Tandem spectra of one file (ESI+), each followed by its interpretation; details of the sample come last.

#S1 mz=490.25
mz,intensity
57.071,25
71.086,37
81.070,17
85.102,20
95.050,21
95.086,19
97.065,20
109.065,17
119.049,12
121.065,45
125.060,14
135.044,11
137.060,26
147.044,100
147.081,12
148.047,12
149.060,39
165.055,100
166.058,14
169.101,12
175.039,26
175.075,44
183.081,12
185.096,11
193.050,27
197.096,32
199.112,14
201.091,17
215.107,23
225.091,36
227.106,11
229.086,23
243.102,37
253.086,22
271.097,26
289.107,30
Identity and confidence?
Small ions: 169.101 C13H13+, 125.060 C7H9O2+, 121.065 C8H9O+, 109.065 C7H9O+, 97.065 C6H9O+, 95.086 C7H11+, 95.050 C6H7O+, 85.102 C6H13+, 81.070 C6H9+, 71.086 C5H11+. tR 6.6 min.

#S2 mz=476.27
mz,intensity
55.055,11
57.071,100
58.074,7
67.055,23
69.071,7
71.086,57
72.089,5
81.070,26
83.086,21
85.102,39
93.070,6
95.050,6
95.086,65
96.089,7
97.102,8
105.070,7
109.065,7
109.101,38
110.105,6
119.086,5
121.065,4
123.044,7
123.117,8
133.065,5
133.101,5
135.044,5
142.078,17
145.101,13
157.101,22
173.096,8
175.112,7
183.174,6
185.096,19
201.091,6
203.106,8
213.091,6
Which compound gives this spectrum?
Small ions: 157.101 C12H13+, 145.101 C11H13+, 133.101 C10H13+, 123.117 C9H15+, 123.044 C7H7O2+, 119.086 C9H11+, 109.101 C8H13+, 109.065 C7H9O+, 105.070 C8H9+, 97.102 C7H13+, 95.086 C7H11+, 95.050 C6H7O+, 93.070 C7H9+, 85.102 C6H13+, 83.086 C6H11+, 81.070 C6H9+, 71.086 C5H11+, 69.071 C5H9+, 67.055 C5H7+. tR 6.7 min.

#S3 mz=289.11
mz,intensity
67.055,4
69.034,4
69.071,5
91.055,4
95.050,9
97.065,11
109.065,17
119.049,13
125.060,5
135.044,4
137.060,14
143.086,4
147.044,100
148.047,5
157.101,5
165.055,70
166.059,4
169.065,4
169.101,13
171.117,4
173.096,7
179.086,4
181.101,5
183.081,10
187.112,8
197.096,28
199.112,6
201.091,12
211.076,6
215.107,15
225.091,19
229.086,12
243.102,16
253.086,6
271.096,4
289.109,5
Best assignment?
Probably not a sample metabolite as such: calcium adduct ion, CaC13H19N3O2+. (p = 0.54). tR 6.6 min.

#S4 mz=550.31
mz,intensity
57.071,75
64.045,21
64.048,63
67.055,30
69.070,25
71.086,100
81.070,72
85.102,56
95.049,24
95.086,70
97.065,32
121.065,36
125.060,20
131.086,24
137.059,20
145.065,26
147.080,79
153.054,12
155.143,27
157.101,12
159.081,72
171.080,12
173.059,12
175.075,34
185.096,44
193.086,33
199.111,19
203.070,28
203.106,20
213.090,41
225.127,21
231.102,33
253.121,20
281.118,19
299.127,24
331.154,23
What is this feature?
Small ions: 157.101 C12H13+, 153.054 C8H9O3+, 145.065 C10H9O+, 131.086 C10H11+, 125.060 C7H9O2+, 121.065 C8H9O+, 97.065 C6H9O+, 95.086 C7H11+, 95.049 C6H7O+, 85.102 C6H13+, 81.070 C6H9+, 71.086 C5H11+, 69.070 C5H9+, 67.055 C5H7+. tR 6.7 min.

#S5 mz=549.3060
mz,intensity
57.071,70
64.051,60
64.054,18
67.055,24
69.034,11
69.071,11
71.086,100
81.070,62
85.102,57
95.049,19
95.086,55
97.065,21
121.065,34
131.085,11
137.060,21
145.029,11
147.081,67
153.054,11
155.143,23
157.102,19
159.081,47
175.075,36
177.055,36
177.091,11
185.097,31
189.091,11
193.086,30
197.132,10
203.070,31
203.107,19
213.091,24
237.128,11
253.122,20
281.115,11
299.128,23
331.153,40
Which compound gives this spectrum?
Small ions: 157.102 C12H13+, 155.143 C10H19O+, 153.054 C8H9O3+, 131.085 C10H11+, 121.065 C8H9O+, 97.065 C6H9O+, 95.086 C7H11+, 95.049 C6H7O+, 85.102 C6H13+, 81.070 C6H9+, 71.086 C5H11+, 69.071 C5H9+, 69.034 C4H5O+, 67.055 C5H7+. tR 6.7 min.

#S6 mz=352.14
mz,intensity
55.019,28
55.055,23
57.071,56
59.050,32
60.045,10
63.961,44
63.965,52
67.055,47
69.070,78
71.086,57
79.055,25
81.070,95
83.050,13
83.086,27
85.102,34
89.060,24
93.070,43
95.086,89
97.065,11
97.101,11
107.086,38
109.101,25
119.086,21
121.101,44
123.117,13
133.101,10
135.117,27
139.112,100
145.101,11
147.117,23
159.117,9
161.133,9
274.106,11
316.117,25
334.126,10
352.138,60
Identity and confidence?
Small ions: 161.133 C12H17+, 159.117 C12H15+, 147.117 C11H15+, 145.101 C11H13+, 139.112 C9H15O+, 135.117 C10H15+, 133.101 C10H13+, 123.117 C9H15+, 121.101 C9H13+, 119.086 C9H11+, 109.101 C8H13+, 107.086 C8H11+, 97.101 C7H13+, 97.065 C6H9O+, 95.086 C7H11+, 93.070 C7H9+, 89.060 C4H9O2+, 85.102 C6H13+, 83.086 C6H11+, 83.050 C5H7O+, 81.070 C6H9+, 79.055 C6H7+, 71.086 C5H11+, 69.070 C5H9+, 60.045 C2H6NO+, 59.050 C3H7O+, 55.055 C4H7+. Possible markers: 89.060 (polyethylene glycol unit). tR 6.7 min.

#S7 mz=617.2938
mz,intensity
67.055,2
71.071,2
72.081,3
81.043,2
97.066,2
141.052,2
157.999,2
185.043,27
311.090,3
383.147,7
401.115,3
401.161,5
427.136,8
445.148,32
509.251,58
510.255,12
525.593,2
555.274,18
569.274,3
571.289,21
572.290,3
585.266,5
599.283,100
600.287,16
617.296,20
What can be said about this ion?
Not annotated. tR 6.6 min.

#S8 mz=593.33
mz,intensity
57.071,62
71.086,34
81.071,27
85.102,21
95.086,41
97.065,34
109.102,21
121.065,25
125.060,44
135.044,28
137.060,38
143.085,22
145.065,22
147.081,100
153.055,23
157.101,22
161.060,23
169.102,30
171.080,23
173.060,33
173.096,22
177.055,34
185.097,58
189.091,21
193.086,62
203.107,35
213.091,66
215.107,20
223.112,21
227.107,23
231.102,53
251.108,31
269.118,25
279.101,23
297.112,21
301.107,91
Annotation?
Small ions: 169.102 C13H13+, 157.101 C12H13+, 153.055 C8H9O3+, 143.085 C11H11+, 125.060 C7H9O2+, 121.065 C8H9O+, 109.102 C8H13+, 97.065 C6H9O+, 95.086 C7H11+, 85.102 C6H13+, 71.086 C5H11+. tR 6.6 min.

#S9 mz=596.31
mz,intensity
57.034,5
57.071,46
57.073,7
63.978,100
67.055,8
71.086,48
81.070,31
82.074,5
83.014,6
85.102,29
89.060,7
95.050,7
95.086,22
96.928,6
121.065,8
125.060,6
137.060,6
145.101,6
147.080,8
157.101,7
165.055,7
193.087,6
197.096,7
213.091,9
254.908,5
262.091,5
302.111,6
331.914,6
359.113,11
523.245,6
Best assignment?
Small ions: 145.101 C11H13+, 125.060 C7H9O2+, 121.065 C8H9O+, 95.086 C7H11+, 95.050 C6H7O+, 89.060 C4H9O2+, 85.102 C6H13+, 81.070 C6H9+, 71.086 C5H11+. tR 6.7 min.

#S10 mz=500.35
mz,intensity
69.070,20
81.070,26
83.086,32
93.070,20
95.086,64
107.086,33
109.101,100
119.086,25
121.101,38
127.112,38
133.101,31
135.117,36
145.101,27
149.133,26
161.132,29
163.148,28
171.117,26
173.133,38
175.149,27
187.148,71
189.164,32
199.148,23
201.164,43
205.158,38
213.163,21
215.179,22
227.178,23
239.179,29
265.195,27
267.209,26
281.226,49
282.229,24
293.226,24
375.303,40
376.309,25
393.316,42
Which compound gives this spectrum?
Small ions: 173.133 C13H17+, 171.117 C13H15+, 161.132 C12H17+, 149.133 C11H17+, 145.101 C11H13+, 135.117 C10H15+, 133.101 C10H13+, 127.112 C8H15O+, 121.101 C9H13+, 119.086 C9H11+, 109.101 C8H13+, 107.086 C8H11+, 95.086 C7H11+, 93.070 C7H9+, 83.086 C6H11+, 81.070 C6H9+, 69.070 C5H9+. tR 6.7 min.

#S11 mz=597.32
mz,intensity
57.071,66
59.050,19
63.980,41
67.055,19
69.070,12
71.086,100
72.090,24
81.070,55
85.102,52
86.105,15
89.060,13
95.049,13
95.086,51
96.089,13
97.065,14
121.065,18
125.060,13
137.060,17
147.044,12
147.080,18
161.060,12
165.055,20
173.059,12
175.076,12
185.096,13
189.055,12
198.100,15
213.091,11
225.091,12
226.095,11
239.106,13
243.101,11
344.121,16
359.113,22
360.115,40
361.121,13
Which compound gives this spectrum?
Small ions: 125.060 C7H9O2+, 121.065 C8H9O+, 97.065 C6H9O+, 95.086 C7H11+, 95.049 C6H7O+, 89.060 C4H9O2+, 85.102 C6H13+, 81.070 C6H9+, 71.086 C5H11+, 69.070 C5H9+, 67.055 C5H7+, 59.050 C3H7O+. tR 6.6 min.

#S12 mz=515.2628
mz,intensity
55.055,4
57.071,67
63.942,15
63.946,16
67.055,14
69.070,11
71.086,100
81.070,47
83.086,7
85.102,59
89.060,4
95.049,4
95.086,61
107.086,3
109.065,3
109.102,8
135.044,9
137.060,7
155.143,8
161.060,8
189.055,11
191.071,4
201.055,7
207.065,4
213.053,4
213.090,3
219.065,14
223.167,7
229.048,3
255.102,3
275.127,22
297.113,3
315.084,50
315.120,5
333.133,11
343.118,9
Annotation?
Small ions: 155.143 C10H19O+, 137.060 C8H9O2+, 109.102 C8H13+, 95.086 C7H11+, 85.102 C6H13+, 83.086 C6H11+, 81.070 C6H9+, 71.086 C5H11+, 69.070 C5H9+, 67.055 C5H7+. tR 6.7 min.

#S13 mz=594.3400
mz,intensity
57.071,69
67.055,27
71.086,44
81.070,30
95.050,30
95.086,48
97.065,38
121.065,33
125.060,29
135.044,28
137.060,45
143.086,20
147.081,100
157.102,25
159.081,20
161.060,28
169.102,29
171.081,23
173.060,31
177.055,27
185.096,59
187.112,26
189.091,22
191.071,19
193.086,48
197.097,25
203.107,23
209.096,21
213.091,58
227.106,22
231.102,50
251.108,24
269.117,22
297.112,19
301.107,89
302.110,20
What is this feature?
Small ions: 169.102 C13H13+, 157.102 C12H13+, 143.086 C11H11+, 125.060 C7H9O2+, 121.065 C8H9O+, 97.065 C6H9O+, 95.086 C7H11+, 95.050 C6H7O+, 81.070 C6H9+, 71.086 C5H11+, 67.055 C5H7+. tR 6.6 min.

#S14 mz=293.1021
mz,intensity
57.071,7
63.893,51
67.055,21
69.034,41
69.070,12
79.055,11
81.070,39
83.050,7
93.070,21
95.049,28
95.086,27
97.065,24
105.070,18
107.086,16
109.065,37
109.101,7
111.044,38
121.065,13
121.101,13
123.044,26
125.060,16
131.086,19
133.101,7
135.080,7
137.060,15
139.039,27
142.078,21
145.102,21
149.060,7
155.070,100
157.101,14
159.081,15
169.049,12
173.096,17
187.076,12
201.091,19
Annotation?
Small ions: 157.101 C12H13+, 155.070 C8H11O3+, 145.102 C11H13+, 139.039 C7H7O3+, 135.080 C9H11O+, 133.101 C10H13+, 131.086 C10H11+, 125.060 C7H9O2+, 123.044 C7H7O2+, 121.101 C9H13+, 121.065 C8H9O+, 111.044 C6H7O2+, 109.101 C8H13+, 109.065 C7H9O+, 107.086 C8H11+, 105.070 C8H9+, 97.065 C6H9O+, 95.086 C7H11+, 95.049 C6H7O+, 93.070 C7H9+, 83.050 C5H7O+, 81.070 C6H9+, 79.055 C6H7+, 69.070 C5H9+, 69.034 C4H5O+, 67.055 C5H7+. tR 6.7 min.

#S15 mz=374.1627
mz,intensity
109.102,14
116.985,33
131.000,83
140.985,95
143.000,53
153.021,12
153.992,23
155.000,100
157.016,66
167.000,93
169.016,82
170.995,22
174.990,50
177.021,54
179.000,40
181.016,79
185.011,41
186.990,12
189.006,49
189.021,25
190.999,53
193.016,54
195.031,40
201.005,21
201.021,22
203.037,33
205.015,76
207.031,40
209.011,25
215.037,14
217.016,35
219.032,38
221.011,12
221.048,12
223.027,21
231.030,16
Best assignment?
Small ions: 109.102 C8H13+. tR 6.7 min.

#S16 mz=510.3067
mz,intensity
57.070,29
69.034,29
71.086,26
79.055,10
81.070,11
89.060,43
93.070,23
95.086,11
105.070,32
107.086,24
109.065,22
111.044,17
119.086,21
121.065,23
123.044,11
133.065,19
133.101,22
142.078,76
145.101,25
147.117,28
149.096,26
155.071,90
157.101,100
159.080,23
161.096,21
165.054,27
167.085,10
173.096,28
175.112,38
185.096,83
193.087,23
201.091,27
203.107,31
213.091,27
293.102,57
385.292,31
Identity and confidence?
Small ions: 157.101 C12H13+, 155.071 C8H11O3+, 149.096 C10H13O+, 147.117 C11H15+, 145.101 C11H13+, 133.101 C10H13+, 123.044 C7H7O2+, 121.065 C8H9O+, 119.086 C9H11+, 111.044 C6H7O2+, 109.065 C7H9O+, 107.086 C8H11+, 105.070 C8H9+, 95.086 C7H11+, 93.070 C7H9+, 89.060 C4H9O2+, 81.070 C6H9+, 79.055 C6H7+, 71.086 C5H11+, 69.034 C4H5O+, 57.070 C4H9+. Possible markers: 89.060 (polyethylene glycol unit). tR 6.7 min.

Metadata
Source: Euphorbiaceae
MS platform: Q-Exactive Plus
Preparation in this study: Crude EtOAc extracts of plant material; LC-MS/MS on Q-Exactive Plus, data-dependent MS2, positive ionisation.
This injection: material: plant crude extract; extract: ethyl acetate; setting: New Caledonia; method: Q-Exactive Plus, ddMS2, positive mode
Data set: New Caledonian Euphorbiaceae part2
